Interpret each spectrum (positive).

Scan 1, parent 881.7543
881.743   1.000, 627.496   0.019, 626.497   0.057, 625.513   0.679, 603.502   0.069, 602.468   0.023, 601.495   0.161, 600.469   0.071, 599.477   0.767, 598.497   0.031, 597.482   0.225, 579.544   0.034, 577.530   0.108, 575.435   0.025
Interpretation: Ion formula C55H102NaO6+; adduct and structure open. This ion alone may not settle the call. Eluted at 28.2 min.

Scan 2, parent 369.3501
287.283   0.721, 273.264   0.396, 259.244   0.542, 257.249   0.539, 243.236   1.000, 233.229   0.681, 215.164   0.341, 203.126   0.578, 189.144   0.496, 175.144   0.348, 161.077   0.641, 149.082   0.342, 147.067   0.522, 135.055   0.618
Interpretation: Ion formula C27H45+; adduct and structure open. This scan alone may not settle the call. Much of the strong signal is not assigned to this ion. Eluted at 28.1 min.

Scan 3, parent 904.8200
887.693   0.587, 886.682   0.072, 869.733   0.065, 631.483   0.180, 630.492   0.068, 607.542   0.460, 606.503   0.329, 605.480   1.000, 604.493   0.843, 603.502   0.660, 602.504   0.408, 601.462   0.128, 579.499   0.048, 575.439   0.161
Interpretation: Ion formula probably C57H108NO6+. The selected precursor is its M+2 isotope peak. Eluted at 28.2 min.

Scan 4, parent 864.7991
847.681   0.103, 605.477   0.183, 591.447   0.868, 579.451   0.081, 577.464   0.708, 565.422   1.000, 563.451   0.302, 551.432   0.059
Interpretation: Ion formula C54H106NO6+; adduct and structure open. This scan alone may not settle the call. Much of the strong signal is not assigned to this ion. Eluted at 28.3 min.

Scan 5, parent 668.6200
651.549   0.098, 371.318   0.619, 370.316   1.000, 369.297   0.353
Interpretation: Ion formula probably C41H82NO5+. This scan alone may not settle the call. Much of the strong signal is not assigned to this ion. Eluted at 28.3 min.

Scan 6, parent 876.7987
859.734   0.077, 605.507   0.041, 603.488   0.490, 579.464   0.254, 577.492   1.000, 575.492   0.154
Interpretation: Ion formula probably C55H106NO6+. This scan alone may not settle the call. Much of the strong signal is not assigned to this ion. Eluted at 28.3 min.

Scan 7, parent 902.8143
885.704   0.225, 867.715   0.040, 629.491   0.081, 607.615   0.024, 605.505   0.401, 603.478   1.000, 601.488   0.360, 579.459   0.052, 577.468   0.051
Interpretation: Ion formula C57H108NO6+; adduct and structure open. This scan alone may not settle the call. Much of the strong signal is not assigned to this ion. Eluted at 28.3 min.

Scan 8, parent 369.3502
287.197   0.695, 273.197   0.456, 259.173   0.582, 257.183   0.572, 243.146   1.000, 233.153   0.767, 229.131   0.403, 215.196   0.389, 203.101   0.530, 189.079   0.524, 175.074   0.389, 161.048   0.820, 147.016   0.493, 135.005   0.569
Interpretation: Ion formula C27H45+; adduct and structure open. This scan alone may not settle the call. Much of the strong signal is not assigned to this ion. Eluted at 28.3 min.

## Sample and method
Source: Homo sapiens
Acquired on: LTQ Velos ETD
Study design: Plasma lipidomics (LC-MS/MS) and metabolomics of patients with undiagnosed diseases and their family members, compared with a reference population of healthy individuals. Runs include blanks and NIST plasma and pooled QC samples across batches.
Clinical group: undiagnosed disease network participant (proband or relative)
Material: blood plasma
Method: LC-MS/MS lipidomics, positive mode
Title: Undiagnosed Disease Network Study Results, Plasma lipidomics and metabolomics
